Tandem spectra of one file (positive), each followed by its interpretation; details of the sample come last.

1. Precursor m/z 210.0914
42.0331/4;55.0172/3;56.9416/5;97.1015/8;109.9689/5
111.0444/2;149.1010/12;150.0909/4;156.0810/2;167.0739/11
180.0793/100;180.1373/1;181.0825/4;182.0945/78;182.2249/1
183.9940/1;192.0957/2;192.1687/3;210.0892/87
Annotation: Neutral losses: CH2O to 180.0793. By mass alone: 97.1015 C7H13+.

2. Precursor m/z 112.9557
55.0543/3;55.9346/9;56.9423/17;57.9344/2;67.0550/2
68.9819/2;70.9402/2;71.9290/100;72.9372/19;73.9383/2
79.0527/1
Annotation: Reads as inorganic or metal-containing ion. (p = 0.80).

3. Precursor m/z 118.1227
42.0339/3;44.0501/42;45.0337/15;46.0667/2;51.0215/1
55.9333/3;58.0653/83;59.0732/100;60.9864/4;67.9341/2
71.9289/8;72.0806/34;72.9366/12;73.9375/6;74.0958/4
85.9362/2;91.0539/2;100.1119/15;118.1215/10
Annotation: [M+H]+ of C6H15NO, probably N,N-Diethylethanolamine, CCN(CC)CCO. Likely class: Organonitrogen compounds. (p = 0.79).
Peaks: 44.0501 C2H6N+ (loss of C4H10O); 45.0337 C2H5O+ (loss of C4H11N); 58.0653 C3H8N+ (loss of C3H8O); 72.0806 C4H10N+ (loss of C2H6O); 74.0958 C4H12N+ (loss of C2H4O); 100.1119 C6H14N+ (loss of H2O); 118.1215 C6H16NO+ (precursor)
Possible structures for C6H15NO [M+H]+ (probability): 79% N,N-Diethylethanolamine, CCN(CC)CCO; 21% other

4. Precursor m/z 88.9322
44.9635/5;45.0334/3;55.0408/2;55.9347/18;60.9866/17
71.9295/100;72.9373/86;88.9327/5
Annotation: Reads as inorganic or metal-containing ion. (p = 0.80).

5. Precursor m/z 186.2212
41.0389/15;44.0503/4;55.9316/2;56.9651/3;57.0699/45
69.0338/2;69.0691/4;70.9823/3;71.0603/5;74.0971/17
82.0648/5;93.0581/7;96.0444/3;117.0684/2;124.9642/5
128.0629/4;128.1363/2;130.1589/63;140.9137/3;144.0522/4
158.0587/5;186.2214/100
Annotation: Tentative composition C12H28N+. This spectrum alone may not be enough to confirm it. (p = 0.80).
Peaks: 41.0389 C3H5+ (loss of C9H23N); 44.0503 C2H6N+ (loss of C10H22); 57.0699 C4H9+ (loss of C8H19N); 69.0691 C5H9+ (loss of C7H19N); 74.0971 C4H12N+ (loss of C8H16); 130.1589 C8H20N+ (loss of C4H8); 186.2214 C12H28N+ (precursor)

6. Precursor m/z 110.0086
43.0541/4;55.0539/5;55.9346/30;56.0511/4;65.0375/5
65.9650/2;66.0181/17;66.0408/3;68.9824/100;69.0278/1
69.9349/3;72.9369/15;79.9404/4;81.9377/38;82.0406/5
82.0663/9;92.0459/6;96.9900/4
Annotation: Reads as inorganic or metal-containing ion. (p = 0.80).

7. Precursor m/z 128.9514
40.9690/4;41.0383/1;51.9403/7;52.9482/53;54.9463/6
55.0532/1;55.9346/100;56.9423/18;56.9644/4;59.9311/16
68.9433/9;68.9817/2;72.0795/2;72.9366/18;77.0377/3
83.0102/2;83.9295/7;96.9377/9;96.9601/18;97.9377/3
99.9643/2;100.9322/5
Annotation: Reads as inorganic or metal-containing ion. (p = 0.80).

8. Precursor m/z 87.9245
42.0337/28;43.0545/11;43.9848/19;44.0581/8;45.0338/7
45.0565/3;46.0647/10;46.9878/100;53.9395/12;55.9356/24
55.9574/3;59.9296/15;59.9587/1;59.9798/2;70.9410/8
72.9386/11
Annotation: Reads as inorganic or metal-containing ion. (p = 0.80).

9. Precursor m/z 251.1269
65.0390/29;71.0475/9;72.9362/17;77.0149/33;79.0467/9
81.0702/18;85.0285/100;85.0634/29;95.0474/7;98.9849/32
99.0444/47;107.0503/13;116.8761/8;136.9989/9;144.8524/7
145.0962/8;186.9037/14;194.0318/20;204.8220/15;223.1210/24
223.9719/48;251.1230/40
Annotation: By mass alone: 145.0962 C6H13N2O2+, 99.0444 C5H7O2+, 85.0285 C4H5O2+, 81.0702 C6H9+, 65.0390 C5H5+.

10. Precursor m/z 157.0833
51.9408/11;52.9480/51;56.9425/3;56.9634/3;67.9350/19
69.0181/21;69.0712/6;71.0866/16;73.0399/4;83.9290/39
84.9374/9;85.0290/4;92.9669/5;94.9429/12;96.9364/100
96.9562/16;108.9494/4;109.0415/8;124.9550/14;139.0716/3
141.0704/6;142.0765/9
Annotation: Reads as inorganic or metal-containing ion. (p = 0.80).

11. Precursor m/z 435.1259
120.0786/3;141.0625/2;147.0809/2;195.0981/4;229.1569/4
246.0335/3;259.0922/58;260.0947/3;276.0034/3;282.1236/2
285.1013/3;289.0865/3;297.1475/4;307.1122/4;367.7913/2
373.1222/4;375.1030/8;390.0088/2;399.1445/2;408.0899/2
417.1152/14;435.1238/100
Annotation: Tentative composition C19H24NaO10+.

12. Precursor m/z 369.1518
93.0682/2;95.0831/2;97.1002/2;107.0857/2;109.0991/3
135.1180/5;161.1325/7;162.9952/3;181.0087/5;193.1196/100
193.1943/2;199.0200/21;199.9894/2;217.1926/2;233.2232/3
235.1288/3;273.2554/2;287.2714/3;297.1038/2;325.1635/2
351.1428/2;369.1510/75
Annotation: Likely formula C16H26O8 ([M+Na]+, ion C16H26NaO8+). (p = 0.90).
Peaks: 161.1325 C12H17+; 193.1196 C10H18NaO2+ (loss of C6H8O6); 199.0200 C6H8NaO6+ (loss of C10H18O2); 369.1510 C16H26NaO8+ (precursor)

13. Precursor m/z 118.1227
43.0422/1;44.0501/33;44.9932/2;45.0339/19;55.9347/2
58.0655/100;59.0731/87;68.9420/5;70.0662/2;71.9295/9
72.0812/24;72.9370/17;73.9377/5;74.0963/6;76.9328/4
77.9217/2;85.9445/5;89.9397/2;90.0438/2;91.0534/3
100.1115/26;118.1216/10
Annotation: [M+H]+ of C6H15NO, probably N,N-Diethylethanolamine, CCN(CC)CCO. Likely class: Organonitrogen compounds. (p = 0.79).
Peaks: 44.0501 C2H6N+ (loss of C4H10O); 45.0339 C2H5O+ (loss of C4H11N); 58.0655 C3H8N+ (loss of C3H8O); 72.0812 C4H10N+ (loss of C2H6O); 74.0963 C4H12N+ (loss of C2H4O); 100.1115 C6H14N+ (loss of H2O); 118.1216 C6H16NO+ (precursor)
Possible structures for C6H15NO [M+H]+ (probability): 79% N,N-Diethylethanolamine, CCN(CC)CCO; 21% other

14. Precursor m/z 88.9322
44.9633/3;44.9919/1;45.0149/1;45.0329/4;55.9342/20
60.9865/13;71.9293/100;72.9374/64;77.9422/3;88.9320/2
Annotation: Reads as inorganic or metal-containing ion. (p = 0.80).

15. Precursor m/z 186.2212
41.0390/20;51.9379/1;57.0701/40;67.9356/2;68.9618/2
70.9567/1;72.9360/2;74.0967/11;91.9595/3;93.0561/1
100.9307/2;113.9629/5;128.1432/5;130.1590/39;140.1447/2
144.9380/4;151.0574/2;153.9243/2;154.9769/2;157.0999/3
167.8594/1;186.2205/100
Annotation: Neutral losses: C4H8 to 130.1590. Candidate ion formulas, none certain: C12H28N+ (50% of fragment height). Top candidate: [M+H]+ of C12H27N. Under C12H28N+: main product ions: 130.1590 C8H20N+, 128.1432 C8H18N+, 74.0967 C4H12N+, 57.0701 C4H9+, 41.0390 C3H5+.

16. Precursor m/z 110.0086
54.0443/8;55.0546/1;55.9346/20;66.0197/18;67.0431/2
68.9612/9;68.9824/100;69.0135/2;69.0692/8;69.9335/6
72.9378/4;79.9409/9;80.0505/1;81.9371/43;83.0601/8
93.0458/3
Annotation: Reads as inorganic or metal-containing ion. (p = 0.80).

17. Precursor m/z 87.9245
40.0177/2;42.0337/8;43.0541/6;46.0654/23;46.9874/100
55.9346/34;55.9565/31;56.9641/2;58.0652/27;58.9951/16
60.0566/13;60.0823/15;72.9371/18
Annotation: No confident match or formula.

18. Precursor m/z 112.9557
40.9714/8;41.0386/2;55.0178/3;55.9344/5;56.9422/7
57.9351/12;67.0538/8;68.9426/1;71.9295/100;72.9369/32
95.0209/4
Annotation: Reads as inorganic or metal-containing ion. (p = 0.80).

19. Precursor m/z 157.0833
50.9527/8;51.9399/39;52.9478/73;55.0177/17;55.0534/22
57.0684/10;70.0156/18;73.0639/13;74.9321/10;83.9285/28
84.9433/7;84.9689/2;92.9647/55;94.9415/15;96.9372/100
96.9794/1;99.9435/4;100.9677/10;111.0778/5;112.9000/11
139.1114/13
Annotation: Reads as inorganic or metal-containing ion. (p = 0.80).

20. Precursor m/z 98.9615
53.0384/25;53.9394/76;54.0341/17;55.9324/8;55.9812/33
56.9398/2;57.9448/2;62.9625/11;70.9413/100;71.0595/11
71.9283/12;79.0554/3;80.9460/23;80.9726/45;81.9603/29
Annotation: Reads as inorganic or metal-containing ion. (p = 0.80).

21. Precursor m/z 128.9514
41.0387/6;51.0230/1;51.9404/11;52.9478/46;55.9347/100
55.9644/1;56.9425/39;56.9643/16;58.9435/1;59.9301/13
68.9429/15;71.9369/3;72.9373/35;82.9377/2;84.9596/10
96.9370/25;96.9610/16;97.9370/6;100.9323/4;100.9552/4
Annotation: Reads as inorganic or metal-containing ion. (p = 0.80).

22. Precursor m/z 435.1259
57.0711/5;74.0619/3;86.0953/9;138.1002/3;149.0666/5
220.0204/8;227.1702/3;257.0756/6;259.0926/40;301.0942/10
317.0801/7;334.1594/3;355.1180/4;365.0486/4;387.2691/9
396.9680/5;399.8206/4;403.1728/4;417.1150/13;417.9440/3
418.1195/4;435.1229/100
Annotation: Neutral losses: H2O to 417.1150, C6H8O6 to 259.0926.

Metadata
Source: Homo sapiens
Instrument: 6545 Q-TOF LC/MS
Data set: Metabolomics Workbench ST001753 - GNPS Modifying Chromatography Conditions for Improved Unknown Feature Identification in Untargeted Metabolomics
Keywords: GNPS
